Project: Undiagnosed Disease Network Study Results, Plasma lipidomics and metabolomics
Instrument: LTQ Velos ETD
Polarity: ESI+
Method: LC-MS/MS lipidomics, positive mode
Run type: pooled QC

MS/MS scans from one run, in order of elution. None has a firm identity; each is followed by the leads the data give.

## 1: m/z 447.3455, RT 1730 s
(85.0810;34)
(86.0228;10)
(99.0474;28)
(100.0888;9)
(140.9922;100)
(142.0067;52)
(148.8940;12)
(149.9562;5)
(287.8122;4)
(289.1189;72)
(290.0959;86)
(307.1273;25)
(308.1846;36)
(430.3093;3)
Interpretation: Best ion formula, uncertain: C28H47O4+. This scan alone may not settle the call. Much of the strong signal is not assigned to this ion.

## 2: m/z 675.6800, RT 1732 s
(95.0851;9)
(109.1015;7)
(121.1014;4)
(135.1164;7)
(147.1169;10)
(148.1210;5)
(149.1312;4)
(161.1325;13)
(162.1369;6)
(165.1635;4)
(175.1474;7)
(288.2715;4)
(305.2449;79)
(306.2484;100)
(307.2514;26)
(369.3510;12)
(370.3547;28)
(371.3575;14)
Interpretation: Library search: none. No formula scored well. Fragments with one fitting formula: 161.1325 C12H17+, 147.1169 C11H15+, 135.1164 C10H15+, 109.1015 C8H13+, 95.0851 C7H11+.

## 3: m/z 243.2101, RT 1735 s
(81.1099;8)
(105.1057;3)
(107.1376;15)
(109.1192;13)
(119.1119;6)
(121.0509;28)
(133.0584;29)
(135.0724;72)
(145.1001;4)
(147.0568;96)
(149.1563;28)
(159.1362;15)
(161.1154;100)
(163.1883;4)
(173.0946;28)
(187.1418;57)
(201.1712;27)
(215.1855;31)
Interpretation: Ion formula C18H27+; adduct and structure open. This scan alone may not settle the call. Much of the strong signal is not assigned to this ion.

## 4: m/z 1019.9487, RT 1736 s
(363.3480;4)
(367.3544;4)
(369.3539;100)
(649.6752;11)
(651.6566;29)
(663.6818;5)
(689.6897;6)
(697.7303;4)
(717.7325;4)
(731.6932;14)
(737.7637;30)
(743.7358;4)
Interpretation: Best ion formula, uncertain: C72H123O2+. This scan alone may not settle the call.

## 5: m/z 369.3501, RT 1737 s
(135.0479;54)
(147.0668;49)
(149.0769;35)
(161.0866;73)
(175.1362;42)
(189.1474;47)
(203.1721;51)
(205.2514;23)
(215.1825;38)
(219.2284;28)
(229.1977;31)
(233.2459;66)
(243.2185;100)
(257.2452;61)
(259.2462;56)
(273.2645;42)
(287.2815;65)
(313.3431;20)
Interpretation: Ion formula C27H45+; adduct and structure open. This scan alone may not settle the call. Much of the strong signal is not assigned to this ion.

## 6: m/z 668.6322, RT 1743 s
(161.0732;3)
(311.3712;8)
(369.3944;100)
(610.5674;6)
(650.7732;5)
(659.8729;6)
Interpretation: Best ion formula, uncertain: C45H82NO2+. This scan alone may not settle the call.

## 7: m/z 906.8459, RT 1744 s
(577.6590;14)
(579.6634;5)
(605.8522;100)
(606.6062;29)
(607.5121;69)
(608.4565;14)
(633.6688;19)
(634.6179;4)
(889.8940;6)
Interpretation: Best ion formula, uncertain: C57H112NO6+.

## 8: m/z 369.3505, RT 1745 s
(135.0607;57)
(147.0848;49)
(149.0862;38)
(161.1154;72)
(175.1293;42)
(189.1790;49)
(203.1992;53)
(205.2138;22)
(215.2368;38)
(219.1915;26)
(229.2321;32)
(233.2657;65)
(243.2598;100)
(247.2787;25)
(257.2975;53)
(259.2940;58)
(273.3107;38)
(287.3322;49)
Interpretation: Ion formula C27H45+; adduct and structure open. This scan alone may not settle the call. Much of the strong signal is not assigned to this ion.

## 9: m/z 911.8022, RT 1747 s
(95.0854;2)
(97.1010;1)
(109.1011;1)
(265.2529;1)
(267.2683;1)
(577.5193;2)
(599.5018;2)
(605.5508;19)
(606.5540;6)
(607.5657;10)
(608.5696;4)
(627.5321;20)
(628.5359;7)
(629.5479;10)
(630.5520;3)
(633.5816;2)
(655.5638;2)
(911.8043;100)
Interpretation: Fragments: 655.5638 C41H76NaO4+, 633.5816 C41H77O4+, 629.5479 C39H74NaO4+, 627.5321 C39H72NaO4+, 607.5657 C39H75O4+, 605.5508 C39H73O4+. Likely formula C57H108O6 ([M+Na]+, ion C57H108NaO6+).

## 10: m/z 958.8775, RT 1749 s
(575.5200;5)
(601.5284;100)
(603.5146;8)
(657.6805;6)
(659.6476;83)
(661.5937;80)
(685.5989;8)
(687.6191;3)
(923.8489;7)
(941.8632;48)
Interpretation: Ion formula C61H116NO6+; adduct and structure open.

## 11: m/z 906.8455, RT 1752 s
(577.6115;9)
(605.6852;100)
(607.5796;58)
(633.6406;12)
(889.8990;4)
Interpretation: Best ion formula, uncertain: C57H112NO6+. This scan alone may not settle the call.

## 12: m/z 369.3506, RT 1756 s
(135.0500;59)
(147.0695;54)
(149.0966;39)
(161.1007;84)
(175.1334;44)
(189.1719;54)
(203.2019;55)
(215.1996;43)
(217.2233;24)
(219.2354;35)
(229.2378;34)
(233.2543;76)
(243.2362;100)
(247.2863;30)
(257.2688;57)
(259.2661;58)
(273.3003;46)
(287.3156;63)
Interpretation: Ion formula C27H45+; adduct and structure open. This scan alone may not settle the call. Much of the strong signal is not assigned to this ion.

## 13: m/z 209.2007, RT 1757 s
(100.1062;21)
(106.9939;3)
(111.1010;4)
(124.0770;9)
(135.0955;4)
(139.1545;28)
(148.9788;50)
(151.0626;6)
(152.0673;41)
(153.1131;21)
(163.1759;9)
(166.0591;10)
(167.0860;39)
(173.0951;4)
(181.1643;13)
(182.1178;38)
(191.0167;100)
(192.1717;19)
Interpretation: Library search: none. No formula scored well.

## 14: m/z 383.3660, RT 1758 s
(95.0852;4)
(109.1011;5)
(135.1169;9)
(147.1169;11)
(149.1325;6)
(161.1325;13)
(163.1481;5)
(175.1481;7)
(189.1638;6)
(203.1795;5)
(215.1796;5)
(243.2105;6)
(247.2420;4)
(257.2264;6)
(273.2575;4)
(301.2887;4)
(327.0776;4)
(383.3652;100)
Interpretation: Peaks explained: 175.1481 C13H19+, 161.1325 C12H17+, 147.1169 C11H15+, 135.1169 C10H15+. Ion formula C28H47+; adduct and structure open.
Chance of each structure: Campesterol, CC(C)C(C)CCC(C)C1CCC2C3CC=C4CC(O)CCC4(C)C3CCC12C as [M+H-H2O]+ (0.30) | 6alpha-hydroxycampestanol, CC(C)C(C)CCC(C)C1CCC2C3CC(O)C4CC(O)CCC4(C)C3CCC12C as [M+H-2H2O]+ (0.04) | none of these (0.66)

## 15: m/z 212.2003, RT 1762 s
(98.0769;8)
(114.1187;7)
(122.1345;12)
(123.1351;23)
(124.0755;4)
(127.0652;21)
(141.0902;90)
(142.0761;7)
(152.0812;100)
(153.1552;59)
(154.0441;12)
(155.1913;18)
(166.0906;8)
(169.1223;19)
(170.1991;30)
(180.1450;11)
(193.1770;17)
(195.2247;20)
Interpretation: Best ion formula, uncertain: C13H26NO+. Much of the strong signal is not assigned to this ion.

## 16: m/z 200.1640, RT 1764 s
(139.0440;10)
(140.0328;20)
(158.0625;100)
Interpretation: Best ion formula, uncertain: C11H22NO2+. Much of the strong signal is not assigned to this ion.

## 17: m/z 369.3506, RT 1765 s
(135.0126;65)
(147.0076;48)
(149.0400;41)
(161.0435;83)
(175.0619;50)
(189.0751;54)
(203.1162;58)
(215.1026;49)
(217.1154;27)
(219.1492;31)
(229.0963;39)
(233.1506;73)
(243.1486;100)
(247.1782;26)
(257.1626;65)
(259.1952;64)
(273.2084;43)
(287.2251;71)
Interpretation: Ion formula C27H45+; adduct and structure open. This scan alone may not settle the call. Much of the strong signal is not assigned to this ion.

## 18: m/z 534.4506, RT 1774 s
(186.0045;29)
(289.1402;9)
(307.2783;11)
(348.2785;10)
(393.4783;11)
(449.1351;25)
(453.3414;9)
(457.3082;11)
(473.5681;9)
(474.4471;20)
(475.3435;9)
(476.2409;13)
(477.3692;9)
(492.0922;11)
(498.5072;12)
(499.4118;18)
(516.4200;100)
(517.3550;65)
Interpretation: Best ion formula, uncertain: C33H60NO4+.

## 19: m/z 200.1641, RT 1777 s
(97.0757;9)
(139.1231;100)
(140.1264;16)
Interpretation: Best ion formula, uncertain: C11H22NO2+. This scan alone may not settle the call.

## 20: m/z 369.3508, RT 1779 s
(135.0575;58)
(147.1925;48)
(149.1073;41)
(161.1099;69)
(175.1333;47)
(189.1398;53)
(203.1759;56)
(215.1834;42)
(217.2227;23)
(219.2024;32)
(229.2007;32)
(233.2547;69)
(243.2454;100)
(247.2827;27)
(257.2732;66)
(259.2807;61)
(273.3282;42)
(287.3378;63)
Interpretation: Ion formula C27H45+; adduct and structure open. This scan alone may not settle the call. Much of the strong signal is not assigned to this ion.

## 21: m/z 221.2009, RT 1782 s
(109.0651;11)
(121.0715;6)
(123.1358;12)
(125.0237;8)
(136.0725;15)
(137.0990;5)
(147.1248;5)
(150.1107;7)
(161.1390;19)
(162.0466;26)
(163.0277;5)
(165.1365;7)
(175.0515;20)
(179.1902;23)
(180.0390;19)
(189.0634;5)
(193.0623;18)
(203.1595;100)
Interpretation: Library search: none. No formula scored well. Neutral losses: C2H2O to 179.1902.

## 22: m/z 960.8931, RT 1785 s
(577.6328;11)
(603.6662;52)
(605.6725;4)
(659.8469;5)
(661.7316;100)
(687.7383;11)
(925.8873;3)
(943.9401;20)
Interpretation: Best ion formula, uncertain: C61H118NO6+.

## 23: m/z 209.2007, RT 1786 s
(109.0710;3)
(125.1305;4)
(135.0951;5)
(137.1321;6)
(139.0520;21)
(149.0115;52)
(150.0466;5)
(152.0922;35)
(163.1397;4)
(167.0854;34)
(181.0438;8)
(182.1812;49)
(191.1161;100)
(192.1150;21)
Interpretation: Ion formula C13H25N2+; adduct and structure open. This scan alone may not settle the call. Much of the strong signal is not assigned to this ion.

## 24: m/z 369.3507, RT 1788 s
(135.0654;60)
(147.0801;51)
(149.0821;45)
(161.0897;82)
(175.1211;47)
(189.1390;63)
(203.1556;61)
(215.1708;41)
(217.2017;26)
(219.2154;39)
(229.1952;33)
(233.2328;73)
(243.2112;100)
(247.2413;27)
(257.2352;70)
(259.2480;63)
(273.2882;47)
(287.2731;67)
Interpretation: Main product ions: 287.2731 C21H35+, 247.2413 C18H31+, 243.2112 C18H27+, 229.1952 C17H25+. Best ion formula, uncertain: C27H45+. Much of the strong signal is not assigned to this ion.

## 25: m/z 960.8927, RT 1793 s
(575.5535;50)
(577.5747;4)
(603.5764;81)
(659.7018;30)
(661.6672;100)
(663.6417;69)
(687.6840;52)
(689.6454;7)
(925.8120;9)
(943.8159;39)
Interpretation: Ion formula C61H118NO6+; adduct and structure open. This scan alone may not settle the call.
